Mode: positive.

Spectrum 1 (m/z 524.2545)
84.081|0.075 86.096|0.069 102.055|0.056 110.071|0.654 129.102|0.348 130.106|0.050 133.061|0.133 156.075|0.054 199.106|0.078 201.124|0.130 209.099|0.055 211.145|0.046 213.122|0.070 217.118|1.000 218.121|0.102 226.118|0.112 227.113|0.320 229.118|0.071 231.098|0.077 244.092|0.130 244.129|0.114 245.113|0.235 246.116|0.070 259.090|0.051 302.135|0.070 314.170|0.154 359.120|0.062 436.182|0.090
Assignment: Small ions: 102.055 C4H8NO2+, 86.096 C5H12N+, 84.081 C5H10N+. Observed at 161 s.

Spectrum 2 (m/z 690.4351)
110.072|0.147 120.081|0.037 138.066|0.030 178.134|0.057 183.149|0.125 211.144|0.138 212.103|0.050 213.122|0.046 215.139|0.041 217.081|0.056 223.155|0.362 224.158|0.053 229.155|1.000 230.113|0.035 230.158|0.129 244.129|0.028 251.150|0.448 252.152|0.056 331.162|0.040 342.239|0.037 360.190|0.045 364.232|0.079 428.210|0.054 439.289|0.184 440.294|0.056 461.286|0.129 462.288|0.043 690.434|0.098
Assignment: [M+H]+ of C34H56N8O7; a weak lead is CC(C)CC(N)C(=O)NC(Cc1cnc[nH]1)C(=O)NC(CC(C)C)C(=O)N1CCCC1C(=O)NC(CC(C)C)C(=O)N1CCCC1C(=O)O or something close to it. What was isolated is the M+1 isotope of that ion. Confidence 0.50. Observed at 236 s.

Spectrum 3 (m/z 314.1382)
103.053|0.257(C8H7+) 110.071|0.286 112.090|0.115 116.071|0.218(C5H10NO2+) 120.081|1.000(C8H10N+) 121.063|0.101(C8H9O+) 129.102|0.093 131.048|0.093(C9H7O+) 139.076|0.100(C8H11O2+) 144.087|0.113 153.058|0.115 156.073|0.131 160.051|0.250 167.060|0.221 178.061|0.188 185.072|0.138 188.048|0.224 206.056|0.264 207.089|0.121 211.088|0.109 231.128|0.112 235.088|0.119 235.114|0.131(C17H15O+ loss of CH5NO3) 273.133|0.111 274.135|0.130 290.150|0.092 301.120|0.099 306.062|0.095
Assignment: Tentative composition C18H20NO4+. Confidence 0.60. Observed at 286 s.
Possible structures for C18H19NO4 [M+H]+ (probability): CCOC(=O)C1C2C=CC3(CN(c4cccc(C)c4)C(=O)C13)O2, p=0.14; CCOC(=O)C1C2C=CC3(CN(c4ccc(C)cc4)C(=O)C13)O2, p=0.09; CC(O)(C(=O)NC(Cc1ccccc1)C(=O)O)c1ccccc1 (in silico), p=0.04; other, p=0.73

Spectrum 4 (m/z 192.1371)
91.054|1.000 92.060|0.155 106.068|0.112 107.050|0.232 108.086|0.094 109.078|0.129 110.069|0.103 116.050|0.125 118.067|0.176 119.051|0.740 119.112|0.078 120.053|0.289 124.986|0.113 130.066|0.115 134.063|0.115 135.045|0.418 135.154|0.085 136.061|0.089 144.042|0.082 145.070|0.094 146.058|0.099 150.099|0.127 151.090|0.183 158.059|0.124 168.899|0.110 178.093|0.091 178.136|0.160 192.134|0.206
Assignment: Ion C12H18NO+, likely [M+H]+ of C12H17NO; structure open. Observed at 389 s.

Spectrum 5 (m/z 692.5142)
101.072|0.084 109.102|0.184(C8H13+) 121.099|0.089(C9H13+) 137.131|0.102(C10H17+) 138.135|0.098 151.156|0.096 155.024|0.107 166.177|0.090 181.154|0.085 184.889|0.087 190.901|0.083 251.234|0.115 253.255|0.108(C17H33O+) 268.263|0.085(C17H34NO+) 278.134|0.087 283.280|0.112 285.254|0.089 299.255|0.158(C18H35O3+) 356.288|0.094 523.471|0.100(C33H63O4+) 549.481|1.000 549.555|0.084 550.490|0.210 551.495|0.829 552.503|0.208 553.505|0.146 689.504|0.160 690.512|0.127
Assignment: Tentative composition C37H75NO8P+. A better scan would help confirm this. Confidence 0.75. Observed at 597 s.

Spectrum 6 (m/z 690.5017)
81.073|0.115 83.090|0.105 95.088|0.229 109.100|0.140(C8H13+) 111.123|0.118 125.097|0.105(C8H13O+) 151.146|0.097 190.901|0.200 195.002|0.103 225.217|0.146 239.237|0.107(C16H31O+) 280.267|0.104 284.814|0.094 350.340|0.093(C23H44NO+) 407.134|0.097 440.273|0.105(C20H43NO7P+) 444.043|0.104 460.354|0.122(C25H51NO4P+) 468.317|0.093 524.470|0.107(C32H62NO4+) 547.460|0.140 549.482|0.807 549.547|0.094 550.483|0.520(C34H64NO4+) 551.500|1.000 552.499|0.612(C34H66NO4+) 553.510|0.108 687.429|0.130
Assignment: Probably PE 32:1, C37H72NO8P, as [M+H]+. Confidence 0.85. Observed at 602 s.

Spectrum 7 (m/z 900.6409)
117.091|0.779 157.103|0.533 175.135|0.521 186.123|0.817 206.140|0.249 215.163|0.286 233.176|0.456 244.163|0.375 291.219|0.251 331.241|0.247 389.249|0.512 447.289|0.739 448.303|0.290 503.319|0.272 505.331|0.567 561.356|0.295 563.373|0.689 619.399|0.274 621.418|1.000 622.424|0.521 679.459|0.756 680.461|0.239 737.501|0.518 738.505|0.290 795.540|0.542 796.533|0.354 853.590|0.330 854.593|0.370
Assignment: Neutral losses: C2H6O to 854.593. Observed at 640 s.

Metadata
Source given for the study: environmental samples
Instrument: maXis
Study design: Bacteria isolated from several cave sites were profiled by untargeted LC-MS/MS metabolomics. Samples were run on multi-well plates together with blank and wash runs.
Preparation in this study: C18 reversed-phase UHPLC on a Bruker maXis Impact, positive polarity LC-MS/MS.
Setting: cave
Material: bacterial isolate
Project: Cave Bacteria Metabolic Profiling
Tags: Cave Bacteria
